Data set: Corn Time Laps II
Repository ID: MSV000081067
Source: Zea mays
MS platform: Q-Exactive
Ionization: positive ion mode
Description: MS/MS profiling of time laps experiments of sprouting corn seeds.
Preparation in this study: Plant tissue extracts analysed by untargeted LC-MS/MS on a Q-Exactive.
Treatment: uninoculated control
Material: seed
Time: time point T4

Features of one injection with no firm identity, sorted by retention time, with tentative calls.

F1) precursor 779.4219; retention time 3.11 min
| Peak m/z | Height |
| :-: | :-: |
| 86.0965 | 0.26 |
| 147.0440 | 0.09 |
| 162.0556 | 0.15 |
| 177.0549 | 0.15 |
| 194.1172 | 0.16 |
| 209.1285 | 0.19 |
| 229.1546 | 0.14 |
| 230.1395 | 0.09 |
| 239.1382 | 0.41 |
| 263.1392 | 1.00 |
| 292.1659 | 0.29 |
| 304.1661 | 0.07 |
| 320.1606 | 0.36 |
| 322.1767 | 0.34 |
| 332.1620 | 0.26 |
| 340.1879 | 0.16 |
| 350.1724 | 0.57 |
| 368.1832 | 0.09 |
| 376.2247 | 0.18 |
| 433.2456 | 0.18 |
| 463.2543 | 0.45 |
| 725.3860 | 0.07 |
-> By mass alone: 86.0965 C5H12N+. Often a marker: 86.0965 (leucine or isoleucine immonium); isomers are possible.

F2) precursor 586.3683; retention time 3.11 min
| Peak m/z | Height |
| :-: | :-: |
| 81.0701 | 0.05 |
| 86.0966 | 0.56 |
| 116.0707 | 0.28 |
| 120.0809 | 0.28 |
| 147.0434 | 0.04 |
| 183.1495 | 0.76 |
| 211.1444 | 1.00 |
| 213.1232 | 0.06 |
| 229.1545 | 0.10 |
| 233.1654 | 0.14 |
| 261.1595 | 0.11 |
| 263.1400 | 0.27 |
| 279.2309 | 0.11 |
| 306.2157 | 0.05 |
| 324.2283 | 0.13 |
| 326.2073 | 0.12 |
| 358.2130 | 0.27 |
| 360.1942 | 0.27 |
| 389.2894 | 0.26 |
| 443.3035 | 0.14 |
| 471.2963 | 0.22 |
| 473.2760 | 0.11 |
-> By mass alone: 120.0809 C8H10N+, 116.0707 C5H10NO2+, 86.0966 C5H12N+. Often a marker: 120.0809 (phenylalanine immonium), 86.0966 (leucine or isoleucine immonium); isomers are possible.

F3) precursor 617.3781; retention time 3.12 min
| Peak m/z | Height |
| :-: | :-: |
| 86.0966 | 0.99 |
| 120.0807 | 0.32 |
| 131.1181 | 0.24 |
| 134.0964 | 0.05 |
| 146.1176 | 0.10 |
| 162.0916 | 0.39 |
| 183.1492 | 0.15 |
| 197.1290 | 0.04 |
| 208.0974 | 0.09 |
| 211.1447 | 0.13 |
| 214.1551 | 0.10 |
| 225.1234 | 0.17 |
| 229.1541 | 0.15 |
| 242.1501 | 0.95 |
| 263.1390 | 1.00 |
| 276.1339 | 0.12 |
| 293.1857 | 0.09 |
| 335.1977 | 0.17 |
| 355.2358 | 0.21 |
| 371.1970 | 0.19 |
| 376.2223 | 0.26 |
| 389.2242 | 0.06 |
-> By mass alone: 134.0964 C9H12N+, 120.0807 C8H10N+, 86.0966 C5H12N+. Often a marker: 120.0807 (phenylalanine immonium), 86.0966 (leucine or isoleucine immonium); isomers are possible.

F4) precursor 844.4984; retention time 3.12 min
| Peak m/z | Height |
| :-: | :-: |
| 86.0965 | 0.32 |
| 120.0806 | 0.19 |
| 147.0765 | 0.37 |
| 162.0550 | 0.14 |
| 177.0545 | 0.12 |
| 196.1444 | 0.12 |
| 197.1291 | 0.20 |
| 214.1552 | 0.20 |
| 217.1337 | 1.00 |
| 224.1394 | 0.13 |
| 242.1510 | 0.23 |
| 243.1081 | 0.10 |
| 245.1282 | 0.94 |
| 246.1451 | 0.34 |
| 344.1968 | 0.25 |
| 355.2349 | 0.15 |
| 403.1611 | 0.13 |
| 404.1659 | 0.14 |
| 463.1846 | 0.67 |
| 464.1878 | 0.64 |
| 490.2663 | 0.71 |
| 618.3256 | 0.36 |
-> C41H66N9O10+; most likely C41H65N9O10 as [M+H]+. No structure assigned. (p = 0.90)

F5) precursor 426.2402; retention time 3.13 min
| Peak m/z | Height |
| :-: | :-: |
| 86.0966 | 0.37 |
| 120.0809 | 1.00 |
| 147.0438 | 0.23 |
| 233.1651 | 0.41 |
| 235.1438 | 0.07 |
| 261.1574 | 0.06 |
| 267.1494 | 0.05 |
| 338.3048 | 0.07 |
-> [M+H]+ of C24H31N3O4; a weak lead is Leu-Phe-Phe, CC(C)CC(N)C(=O)NC(Cc1ccccc1)C(=O)NC(Cc1ccccc1)C(=O)O or something close to it. Likely class: Polypeptides. (p = 0.53).
Chance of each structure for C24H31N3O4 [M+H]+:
0.25 Phe-Leu-Phe, CC(C)CC(NC(=O)C(N)Cc1ccccc1)C(=O)NC(Cc1ccccc1)C(=O)O
0.14 Leu-Phe-Phe, CC(C)CC(N)C(=O)NC(Cc1ccccc1)C(=O)NC(Cc1ccccc1)C(=O)O
0.04 Phe-Phe-Leu, CC(C)CC(NC(=O)C(Cc1ccccc1)NC(=O)C(N)Cc1ccccc1)C(=O)O
0.03 Phe-Ile-Phe, CCC(C)C(NC(=O)C(N)Cc1ccccc1)C(=O)NC(Cc1ccccc1)C(=O)O
0.54 something else

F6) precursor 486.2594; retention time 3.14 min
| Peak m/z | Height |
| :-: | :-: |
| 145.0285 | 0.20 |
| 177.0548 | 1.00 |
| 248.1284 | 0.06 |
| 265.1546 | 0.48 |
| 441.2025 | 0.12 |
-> Precursor loses C2H7N to 441.2025. Tentative formulas, best first: C26H36N3O6+, score 0.15.

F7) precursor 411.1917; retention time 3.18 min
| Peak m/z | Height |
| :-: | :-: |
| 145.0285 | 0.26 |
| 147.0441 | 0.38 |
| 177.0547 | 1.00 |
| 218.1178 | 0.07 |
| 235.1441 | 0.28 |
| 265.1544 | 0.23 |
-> Likely COc1cc(C=CC(=O)NCCCCNC(=O)C=Cc2ccc(O)cc2)ccc1O (C23H26N2O5, [M+H]+). Likely class: Cinnamic acids and derivatives. (p = 0.73).
Chance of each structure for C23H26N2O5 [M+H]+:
0.73 COc1cc(C=CC(=O)NCCCCNC(=O)C=Cc2ccc(O)cc2)ccc1O
0.04 Coumaroyl feruloylputrescine, COc1cc(C=CC(=O)N(CCCCN)C(=O)C=Cc2ccc(O)cc2)ccc1O
0.23 something else

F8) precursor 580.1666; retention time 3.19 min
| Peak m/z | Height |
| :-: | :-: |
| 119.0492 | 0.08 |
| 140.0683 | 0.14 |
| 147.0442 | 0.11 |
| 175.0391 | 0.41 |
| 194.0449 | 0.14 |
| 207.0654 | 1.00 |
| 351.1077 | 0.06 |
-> C26H30NO14+; most likely C26H29NO14 as [M+H]+. No structure assigned. Likely class: Cinnamic acids and derivatives. (p = 0.75)

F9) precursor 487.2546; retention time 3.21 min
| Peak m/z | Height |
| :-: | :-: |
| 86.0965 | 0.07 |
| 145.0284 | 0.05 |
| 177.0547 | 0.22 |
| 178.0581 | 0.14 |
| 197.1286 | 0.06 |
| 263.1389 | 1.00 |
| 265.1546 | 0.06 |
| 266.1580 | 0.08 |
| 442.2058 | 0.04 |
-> C25H35N4O6+; most likely C25H34N4O6 as [M+H]+. No structure assigned. (p = 0.79)

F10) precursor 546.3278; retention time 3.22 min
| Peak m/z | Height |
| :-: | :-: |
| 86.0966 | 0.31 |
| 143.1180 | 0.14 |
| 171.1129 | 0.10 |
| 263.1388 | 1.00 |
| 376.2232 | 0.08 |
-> C28H44N5O6+; most likely C28H43N5O6 as [M+H]+. No structure assigned. (p = 0.86)

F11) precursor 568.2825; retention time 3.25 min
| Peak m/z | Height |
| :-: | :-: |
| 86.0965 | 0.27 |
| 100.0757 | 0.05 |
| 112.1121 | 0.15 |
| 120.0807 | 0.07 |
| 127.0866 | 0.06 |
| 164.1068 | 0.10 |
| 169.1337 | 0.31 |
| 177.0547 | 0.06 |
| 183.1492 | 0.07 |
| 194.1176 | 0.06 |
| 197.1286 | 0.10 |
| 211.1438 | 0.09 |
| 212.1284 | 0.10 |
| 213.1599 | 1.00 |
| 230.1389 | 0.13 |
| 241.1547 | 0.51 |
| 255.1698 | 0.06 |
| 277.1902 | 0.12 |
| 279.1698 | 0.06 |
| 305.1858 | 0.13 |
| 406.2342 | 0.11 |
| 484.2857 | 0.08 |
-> By mass alone: 120.0807 C8H10N+, 112.1121 C7H14N+, 86.0965 C5H12N+. Often a marker: 86.0965 (leucine or isoleucine immonium); isomers are possible.

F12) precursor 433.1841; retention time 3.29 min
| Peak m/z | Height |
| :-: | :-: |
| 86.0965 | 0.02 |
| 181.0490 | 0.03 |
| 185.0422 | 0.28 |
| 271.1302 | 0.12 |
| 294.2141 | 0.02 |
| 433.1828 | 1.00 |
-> Precursor loses C6H10O5 to 271.1302. Best ion formula, uncertain: C21H30NaO8+. (p = 0.51)

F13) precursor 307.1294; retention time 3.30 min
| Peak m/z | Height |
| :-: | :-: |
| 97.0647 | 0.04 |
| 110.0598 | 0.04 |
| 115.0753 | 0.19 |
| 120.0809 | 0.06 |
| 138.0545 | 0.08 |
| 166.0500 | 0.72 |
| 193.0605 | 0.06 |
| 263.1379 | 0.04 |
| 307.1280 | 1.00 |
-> Best ion formula, uncertain: C15H19N2O5+. This ion alone may not settle the call. (p = 0.70)

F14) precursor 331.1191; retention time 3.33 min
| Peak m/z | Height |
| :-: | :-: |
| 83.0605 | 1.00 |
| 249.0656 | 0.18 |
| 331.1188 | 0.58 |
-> Tentatively Auranthine, O=C1NC2CCc3nc4ccccc4c(=O)n3C2=Nc2ccccc21 (C19H14N4O2, [M+H]+). Likely class: Benzodiazepines. (p = 0.58).
Chance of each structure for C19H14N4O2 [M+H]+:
0.58 Auranthine, O=C1NC2CCc3nc4ccccc4c(=O)n3C2=Nc2ccccc21
0.03 Cn1cncc1C1(O)c2ccccc2-n2c1nc1ccccc1c2=O (in silico)
0.03 N#CCCC1NC(=O)c2ccccc2-n2c1nc1ccccc1c2=O
0.36 something else

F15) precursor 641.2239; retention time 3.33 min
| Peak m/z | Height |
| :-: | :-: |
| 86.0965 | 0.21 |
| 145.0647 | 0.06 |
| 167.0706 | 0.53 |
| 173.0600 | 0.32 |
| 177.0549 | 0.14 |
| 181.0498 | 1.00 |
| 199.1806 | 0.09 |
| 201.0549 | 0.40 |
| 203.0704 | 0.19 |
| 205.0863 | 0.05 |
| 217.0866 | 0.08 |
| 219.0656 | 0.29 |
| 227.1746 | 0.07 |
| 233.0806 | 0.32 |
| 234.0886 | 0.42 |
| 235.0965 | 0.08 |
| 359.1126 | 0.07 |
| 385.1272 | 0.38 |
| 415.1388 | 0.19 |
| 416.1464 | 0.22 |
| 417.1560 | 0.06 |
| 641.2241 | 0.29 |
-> By mass alone: 86.0965 C5H12N+. Often a marker: 86.0965 (leucine or isoleucine immonium); isomers are possible.

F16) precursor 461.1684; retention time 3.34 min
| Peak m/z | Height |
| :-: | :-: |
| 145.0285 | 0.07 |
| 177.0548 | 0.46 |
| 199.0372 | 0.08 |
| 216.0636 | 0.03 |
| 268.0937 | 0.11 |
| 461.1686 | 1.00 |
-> C24H26N2NaO6+; most likely C24H26N2O6 as [M+Na]+. No structure assigned. Likely class: Cinnamic acids and derivatives. (p = 0.79).
Chance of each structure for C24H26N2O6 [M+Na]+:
0.10 COc1cc(C=CC(=O)NCC=CCNC(=O)C=Cc2ccc(O)c(OC)c2)ccc1O (in silico)
0.05 COc1cc(C=CC(=O)NC2CCC2NC(=O)C=Cc2ccc(O)c(OC)c2)ccc1O (in silico)
0.04 COc1ccc(C=CC(=O)NC2CC(NC(=O)C=Cc3ccc(OC)c(O)c3)C2)cc1O
0.03 COc1cc(C=CC(=O)N2CCN(C(=O)C=Cc3ccc(O)c(OC)c3)CC2)ccc1O
0.78 something else

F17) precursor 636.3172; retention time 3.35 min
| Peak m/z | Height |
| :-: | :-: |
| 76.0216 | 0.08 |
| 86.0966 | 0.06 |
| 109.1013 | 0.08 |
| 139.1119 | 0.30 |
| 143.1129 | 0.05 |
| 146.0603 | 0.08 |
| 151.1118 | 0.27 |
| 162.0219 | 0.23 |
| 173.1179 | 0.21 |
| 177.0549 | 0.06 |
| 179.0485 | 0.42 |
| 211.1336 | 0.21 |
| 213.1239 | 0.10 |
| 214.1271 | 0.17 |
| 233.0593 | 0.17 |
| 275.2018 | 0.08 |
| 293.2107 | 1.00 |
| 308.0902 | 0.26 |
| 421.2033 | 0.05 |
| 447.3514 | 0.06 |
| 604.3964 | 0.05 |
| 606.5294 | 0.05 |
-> C28H50N3O11S+; most likely C28H49N3O11S as [M+H]+. No structure assigned. Likely class: Carboxylic acids and derivatives. (p = 0.82)

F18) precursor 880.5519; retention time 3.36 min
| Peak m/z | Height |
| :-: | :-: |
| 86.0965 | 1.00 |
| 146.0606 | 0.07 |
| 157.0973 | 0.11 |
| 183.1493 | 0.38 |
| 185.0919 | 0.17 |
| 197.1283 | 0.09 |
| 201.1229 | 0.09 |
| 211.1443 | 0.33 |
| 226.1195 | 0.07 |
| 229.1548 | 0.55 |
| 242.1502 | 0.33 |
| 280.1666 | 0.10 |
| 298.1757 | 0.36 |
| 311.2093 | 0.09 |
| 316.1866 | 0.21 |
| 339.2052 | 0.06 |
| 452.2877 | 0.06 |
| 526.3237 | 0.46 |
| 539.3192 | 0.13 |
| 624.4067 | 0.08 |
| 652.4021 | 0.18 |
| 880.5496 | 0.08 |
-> Best ion formula, uncertain: C42H74N9O11+. (p = 0.57)

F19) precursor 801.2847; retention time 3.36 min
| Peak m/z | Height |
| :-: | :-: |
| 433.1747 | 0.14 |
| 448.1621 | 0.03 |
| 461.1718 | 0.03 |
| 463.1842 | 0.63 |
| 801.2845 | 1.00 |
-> C40H46N2NaO14+; most likely C40H46N2O14 as [M+Na]+. No structure assigned. Likely class: Cinnamic acids and derivatives. This ion alone may not settle the call. (p = 0.83)

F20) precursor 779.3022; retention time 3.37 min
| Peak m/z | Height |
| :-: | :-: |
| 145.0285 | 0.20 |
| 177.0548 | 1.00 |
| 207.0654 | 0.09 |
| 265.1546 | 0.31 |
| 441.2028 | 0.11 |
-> C40H47N2O14+; most likely C40H46N2O14 as [M+H]+. No structure assigned. Likely class: Cinnamic acids and derivatives. (p = 0.89)

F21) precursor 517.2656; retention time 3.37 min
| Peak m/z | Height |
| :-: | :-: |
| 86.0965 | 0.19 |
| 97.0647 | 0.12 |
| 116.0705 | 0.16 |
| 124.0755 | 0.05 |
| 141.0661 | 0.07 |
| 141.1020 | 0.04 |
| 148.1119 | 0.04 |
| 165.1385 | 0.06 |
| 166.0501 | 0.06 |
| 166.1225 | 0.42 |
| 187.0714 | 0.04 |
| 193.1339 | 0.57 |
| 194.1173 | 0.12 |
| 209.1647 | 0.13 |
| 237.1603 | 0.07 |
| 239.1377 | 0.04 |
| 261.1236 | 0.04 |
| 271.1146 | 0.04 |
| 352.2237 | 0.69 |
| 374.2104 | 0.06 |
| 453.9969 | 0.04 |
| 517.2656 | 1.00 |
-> By mass alone: 165.1385 C10H17N2+, 116.0705 C5H10NO2+, 86.0965 C5H12N+. Often a marker: 86.0965 (leucine or isoleucine immonium); isomers are possible.

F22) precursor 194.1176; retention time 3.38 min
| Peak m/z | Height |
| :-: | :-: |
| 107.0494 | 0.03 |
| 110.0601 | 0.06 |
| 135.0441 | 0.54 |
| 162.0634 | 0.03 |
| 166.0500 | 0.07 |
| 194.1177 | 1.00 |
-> Precursor loses C3H9N to 135.0441. Tentatively 2-phenyl-2-(propylamino)acetic acid, CCCNC(C(=O)O)c1ccccc1 (C11H15NO2, [M+H]+). (p = 0.68).
Chance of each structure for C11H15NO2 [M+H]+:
0.68 2-phenyl-2-(propylamino)acetic acid, CCCNC(C(=O)O)c1ccccc1
0.32 something else
